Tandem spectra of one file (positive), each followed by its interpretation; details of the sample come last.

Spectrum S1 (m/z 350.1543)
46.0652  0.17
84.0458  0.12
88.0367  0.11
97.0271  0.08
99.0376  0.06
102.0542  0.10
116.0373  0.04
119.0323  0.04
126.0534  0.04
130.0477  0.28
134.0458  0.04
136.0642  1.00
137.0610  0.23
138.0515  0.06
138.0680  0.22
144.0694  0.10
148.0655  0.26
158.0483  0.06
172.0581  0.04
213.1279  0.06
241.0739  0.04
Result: Fragments with one fitting formula: 102.0542 C4H8NO2+, 46.0652 C2H8N+. No confident formula. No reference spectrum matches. Observed at 456 s.

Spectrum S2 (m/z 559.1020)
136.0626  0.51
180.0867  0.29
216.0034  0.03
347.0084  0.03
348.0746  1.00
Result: Candidate ion formulas, none certain: C21H23N2O16+ 0.08. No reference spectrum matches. Observed at 457 s.

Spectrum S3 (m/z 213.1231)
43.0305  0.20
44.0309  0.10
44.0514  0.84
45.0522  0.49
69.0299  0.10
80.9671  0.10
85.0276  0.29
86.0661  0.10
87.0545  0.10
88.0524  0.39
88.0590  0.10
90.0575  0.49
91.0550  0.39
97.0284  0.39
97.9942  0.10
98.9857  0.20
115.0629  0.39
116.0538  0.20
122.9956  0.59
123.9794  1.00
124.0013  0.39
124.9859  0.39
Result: Fragments with one fitting formula: 91.0550 C7H7+, 87.0545 C3H7N2O+. Often a marker: 91.0550 (benzyl or tropylium); isomers are possible. No confident formula. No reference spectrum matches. The spectrum may be mixed. Observed at 457 s.

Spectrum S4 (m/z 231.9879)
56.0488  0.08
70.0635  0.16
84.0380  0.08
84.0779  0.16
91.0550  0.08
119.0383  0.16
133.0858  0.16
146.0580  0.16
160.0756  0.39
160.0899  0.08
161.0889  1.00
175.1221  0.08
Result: No confident formula. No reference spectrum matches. The spectrum may be mixed. Observed at 458 s.

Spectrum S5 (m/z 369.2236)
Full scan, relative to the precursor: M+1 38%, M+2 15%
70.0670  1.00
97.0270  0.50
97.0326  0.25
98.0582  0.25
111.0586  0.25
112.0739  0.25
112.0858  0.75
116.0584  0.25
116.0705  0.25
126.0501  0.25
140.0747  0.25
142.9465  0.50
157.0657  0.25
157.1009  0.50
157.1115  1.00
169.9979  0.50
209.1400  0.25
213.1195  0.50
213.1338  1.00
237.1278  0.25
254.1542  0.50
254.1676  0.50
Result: Fragments with one fitting formula: 157.1009 C12H13+, 116.0705 C5H10NO2+. No confident formula. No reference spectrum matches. Observed at 458 s.

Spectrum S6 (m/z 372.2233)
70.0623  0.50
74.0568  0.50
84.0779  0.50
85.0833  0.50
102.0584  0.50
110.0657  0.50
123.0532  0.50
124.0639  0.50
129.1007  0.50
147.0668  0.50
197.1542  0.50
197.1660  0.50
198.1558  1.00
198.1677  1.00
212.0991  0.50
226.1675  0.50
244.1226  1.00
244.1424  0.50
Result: Best ion formula, uncertain: C16H30N5O5+. The call may need more than this one scan. Observed at 458 s.

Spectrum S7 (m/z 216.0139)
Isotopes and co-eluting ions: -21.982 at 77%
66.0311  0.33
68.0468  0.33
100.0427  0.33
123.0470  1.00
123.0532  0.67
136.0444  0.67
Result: Ion formula C4H8N3NaO4P+; adduct and structure open. This ion alone may not settle the call. Much of the strong signal is not assigned to this ion. Observed at 459 s.

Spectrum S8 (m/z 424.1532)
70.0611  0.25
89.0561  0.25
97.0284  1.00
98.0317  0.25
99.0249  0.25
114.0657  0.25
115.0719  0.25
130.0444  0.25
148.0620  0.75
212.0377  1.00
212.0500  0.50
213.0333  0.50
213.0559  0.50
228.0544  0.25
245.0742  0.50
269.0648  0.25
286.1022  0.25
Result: No confident formula. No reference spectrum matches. The spectrum may be mixed. Observed at 459 s.

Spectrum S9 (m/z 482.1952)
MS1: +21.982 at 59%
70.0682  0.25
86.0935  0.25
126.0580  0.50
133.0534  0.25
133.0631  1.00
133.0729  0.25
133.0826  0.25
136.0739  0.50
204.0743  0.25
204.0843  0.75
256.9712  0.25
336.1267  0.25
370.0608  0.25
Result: Ion formula C18H32N3O12+; adduct and structure open. A better scan would help confirm this. Observed at 459 s.

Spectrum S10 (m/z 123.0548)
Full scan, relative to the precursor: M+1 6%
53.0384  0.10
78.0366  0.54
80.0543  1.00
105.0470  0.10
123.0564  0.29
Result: Ion formula C6H7N2O+; adduct and structure open. A better scan would help confirm this. Much of the strong signal is not assigned to this ion. Observed at 459 s.

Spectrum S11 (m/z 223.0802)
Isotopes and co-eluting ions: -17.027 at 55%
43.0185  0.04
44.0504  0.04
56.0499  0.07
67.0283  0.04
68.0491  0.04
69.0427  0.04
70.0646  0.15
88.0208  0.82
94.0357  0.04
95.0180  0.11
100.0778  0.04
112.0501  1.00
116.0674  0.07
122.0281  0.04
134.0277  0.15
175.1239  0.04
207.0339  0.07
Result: Fragments with one fitting formula: 70.0646 C4H8N+, 56.0499 C3H6N+. No confident formula. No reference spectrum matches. Observed at 459 s.

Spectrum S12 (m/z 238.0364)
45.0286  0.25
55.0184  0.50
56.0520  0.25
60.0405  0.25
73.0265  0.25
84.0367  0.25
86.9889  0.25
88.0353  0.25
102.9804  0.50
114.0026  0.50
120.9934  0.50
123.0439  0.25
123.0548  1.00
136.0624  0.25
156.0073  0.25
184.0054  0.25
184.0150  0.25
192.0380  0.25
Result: Losses from the precursor: 3 H2O to 184.0054. Fragments with one fitting formula: 55.0184 C3H3O+. No confident formula. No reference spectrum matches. Observed at 459 s.

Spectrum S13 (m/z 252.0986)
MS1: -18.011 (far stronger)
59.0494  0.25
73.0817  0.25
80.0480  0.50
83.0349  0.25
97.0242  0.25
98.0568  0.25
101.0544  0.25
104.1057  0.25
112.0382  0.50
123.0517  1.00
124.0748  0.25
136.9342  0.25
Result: Fragments with one fitting formula: 104.1057 C5H14NO+, 59.0494 C3H7O+. Often a marker: 104.1057 (choline); isomers are possible. Candidate ion formulas, none certain: C11H14N3O4+ 0.08. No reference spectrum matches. Observed at 459 s.

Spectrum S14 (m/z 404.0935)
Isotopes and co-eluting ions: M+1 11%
60.0427  0.07
70.0611  0.03
72.0427  0.07
84.0444  0.10 <C4H6NO+>
85.0302  0.03
97.0284  0.07 <C5H5O2+>
103.0902  0.03
115.0840  0.03
120.0400  0.03
124.0811  0.03
126.0549  0.03
127.0381  0.07 <C6H7O3+>
129.1022  0.03
144.0609  0.07
144.0777  0.07
162.0802  1.00
192.0789  0.03
218.1502  0.03
223.1493  0.07
241.0912  0.03
243.0304  0.03
250.9563  0.03
Result: Best ion formula, uncertain: C12H23NO12P+. Estimated probability 0.71. Observed at 460 s.

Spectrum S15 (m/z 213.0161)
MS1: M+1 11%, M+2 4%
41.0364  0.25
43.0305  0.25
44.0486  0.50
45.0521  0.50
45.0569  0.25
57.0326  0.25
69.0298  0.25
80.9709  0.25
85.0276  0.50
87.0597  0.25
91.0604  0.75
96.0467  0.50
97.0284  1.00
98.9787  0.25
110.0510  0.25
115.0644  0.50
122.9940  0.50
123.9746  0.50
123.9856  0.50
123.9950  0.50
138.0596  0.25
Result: Fragments with one fitting formula: 57.0326 C3H5O+, 44.0486 C2H6N+. No confident formula. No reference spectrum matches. Observed at 460 s.

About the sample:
Species: Homo sapiens
MS platform: ABI Sciex 6600 TripleTOF
Sample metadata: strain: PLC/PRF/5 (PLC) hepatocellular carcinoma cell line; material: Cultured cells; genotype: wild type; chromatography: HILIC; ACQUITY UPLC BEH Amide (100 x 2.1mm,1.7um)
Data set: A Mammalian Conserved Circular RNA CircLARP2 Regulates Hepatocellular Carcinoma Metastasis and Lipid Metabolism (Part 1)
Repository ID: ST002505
